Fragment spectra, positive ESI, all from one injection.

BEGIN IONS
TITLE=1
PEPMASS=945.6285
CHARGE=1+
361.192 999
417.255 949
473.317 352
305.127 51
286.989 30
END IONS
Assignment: Best ion formula, uncertain: C58H91O6P2+. Class: Benzene and substituted derivatives. Elutes at 39.9 min.
Fragment ions: 305.127 C10H27O6P2+
Ranked candidates for C29H45O3P [2M+H]+: bis(2,4-ditert-butylphenyl) methyl phosphite, COP(Oc1ccc(C(C)(C)C)cc1C(C)(C)C)Oc1ccc(C(C)(C)C)cc1C(C)(C)C 0.29 | CC(C)(C)c1ccc(OP(C)(=O)Oc2ccc(C(C)(C)C)cc2C(C)(C)C)c(C(C)(C)C)c1 0.11 | not listed 0.60

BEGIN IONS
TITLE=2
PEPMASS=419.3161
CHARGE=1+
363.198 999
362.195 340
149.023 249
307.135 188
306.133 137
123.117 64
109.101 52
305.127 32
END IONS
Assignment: Best ion formula, uncertain: C26H43O4+. This scan alone may not settle the call. Some main peaks are unassigned, so the spectrum may be mixed. Elutes at 40.1 min.

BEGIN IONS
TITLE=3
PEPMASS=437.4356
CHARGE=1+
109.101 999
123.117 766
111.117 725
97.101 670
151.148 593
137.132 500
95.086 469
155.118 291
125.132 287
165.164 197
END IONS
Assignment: C29H57O2+; most likely C29H56O2 as [M+H]+. No structure assigned. Elutes at 40.1 min.
Fragment ions: 95.086 C7H11+ | 97.101 C7H13+ | 109.101 C8H13+ | 111.117 C8H15+ | 123.117 C9H15+ | 125.132 C9H17+ | 137.132 C10H17+ | 151.148 C11H19+ | 165.164 C12H21+

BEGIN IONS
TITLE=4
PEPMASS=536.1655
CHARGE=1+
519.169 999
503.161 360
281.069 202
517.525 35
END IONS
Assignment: Likely siloxane background ion. This scan alone may not settle the call. Elutes at 40.2 min.

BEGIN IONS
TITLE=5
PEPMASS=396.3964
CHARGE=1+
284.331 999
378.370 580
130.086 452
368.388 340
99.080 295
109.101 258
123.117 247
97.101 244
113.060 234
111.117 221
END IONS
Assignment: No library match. Formula: undetermined. By mass alone: 123.117 C9H15+, 111.117 C8H15+, 109.101 C8H13+, 97.101 C7H13+. Elutes at 40.2 min.

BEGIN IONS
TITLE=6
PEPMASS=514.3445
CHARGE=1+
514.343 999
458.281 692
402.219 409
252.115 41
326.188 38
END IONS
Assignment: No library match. Tentative formulas, best first: C31H49NO3P+ 0.13. Precursor loses C4H8 to 458.281. Elutes at 40.3 min.

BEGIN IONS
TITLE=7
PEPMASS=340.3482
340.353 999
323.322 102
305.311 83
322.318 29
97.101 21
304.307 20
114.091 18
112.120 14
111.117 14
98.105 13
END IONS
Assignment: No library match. Formula: undetermined. Precursor loses NH3 to 323.322, H2O + NH3 to 305.311. By mass alone: 111.117 C8H15+, 97.101 C7H13+. Elutes at 40.3 min.

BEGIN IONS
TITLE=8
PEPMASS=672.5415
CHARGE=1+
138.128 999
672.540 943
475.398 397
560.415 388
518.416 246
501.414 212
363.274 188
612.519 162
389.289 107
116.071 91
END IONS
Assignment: Likely inorganic or metal-containing ion. This scan alone may not settle the call. Elutes at 40.5 min.

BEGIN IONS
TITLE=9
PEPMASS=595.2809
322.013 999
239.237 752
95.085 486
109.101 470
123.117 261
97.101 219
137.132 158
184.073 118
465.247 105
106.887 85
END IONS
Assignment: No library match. Formula: undetermined. By mass alone: 123.117 C9H15+, 109.101 C8H13+, 97.101 C7H13+, 95.085 C7H11+. Elutes at 40.6 min.

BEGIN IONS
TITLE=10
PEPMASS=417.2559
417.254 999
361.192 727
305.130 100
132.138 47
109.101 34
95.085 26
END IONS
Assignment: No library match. Formula: undetermined. Precursor loses C4H8 to 361.192. By mass alone: 132.138 C7H18NO+. Elutes at 40.6 min.

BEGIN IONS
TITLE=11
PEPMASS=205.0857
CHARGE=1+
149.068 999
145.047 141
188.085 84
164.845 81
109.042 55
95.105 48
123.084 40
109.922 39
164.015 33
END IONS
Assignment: The ion is C12H13O3+. This scan alone may not settle the call. Some main peaks are unassigned, so the spectrum may be mixed. Elutes at 40.7 min.

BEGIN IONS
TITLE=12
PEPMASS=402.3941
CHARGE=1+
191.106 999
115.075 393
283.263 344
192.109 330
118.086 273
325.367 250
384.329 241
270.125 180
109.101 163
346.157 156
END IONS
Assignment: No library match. Tentative formulas, best first: C24H52NO3+ 0.10. By mass alone: 118.086 C5H12NO2+, 109.101 C8H13+. Elutes at 40.7 min.

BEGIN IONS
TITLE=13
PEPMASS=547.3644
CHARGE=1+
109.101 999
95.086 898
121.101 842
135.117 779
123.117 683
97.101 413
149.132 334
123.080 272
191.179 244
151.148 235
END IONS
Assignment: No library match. Tentative formulas, best first: C32H51O7+ 0.35. By mass alone: 151.148 C11H19+, 135.117 C10H15+, 123.117 C9H15+, 121.101 C9H13+, 109.101 C8H13+, 97.101 C7H13+, 95.086 C7H11+. Elutes at 40.8 min.

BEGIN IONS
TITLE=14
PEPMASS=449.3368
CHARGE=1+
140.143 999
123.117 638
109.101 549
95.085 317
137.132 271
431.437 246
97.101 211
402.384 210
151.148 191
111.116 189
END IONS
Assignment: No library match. Tentative formulas, best first: C26H45N2O4+ 0.53. If right, neutral C26H44N2O4, [M+H]+. If C26H45N2O4+: main product ions: 151.148 C11H19+, 140.143 C9H18N+, 137.132 C10H17+, 123.117 C9H15+, 111.116 C8H15+, 109.101 C8H13+, 97.101 C7H13+, 95.085 C7H11+. Elutes at 40.8 min.

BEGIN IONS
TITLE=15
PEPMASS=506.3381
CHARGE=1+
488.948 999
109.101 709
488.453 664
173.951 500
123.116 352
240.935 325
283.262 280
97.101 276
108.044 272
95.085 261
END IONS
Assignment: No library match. Formula: undetermined. By mass alone: 123.116 C9H15+, 109.101 C8H13+, 97.101 C7H13+, 95.085 C7H11+. Elutes at 40.9 min.

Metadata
Source: Homo sapiens
Acquired on: LTQ Orbitrap Velos
Run details: material: primary lung fibroblasts; method: lipidomics LC-MS/MS, HSST3 column, positive mode; treatment: mock infection (control); time: 36 h
Project: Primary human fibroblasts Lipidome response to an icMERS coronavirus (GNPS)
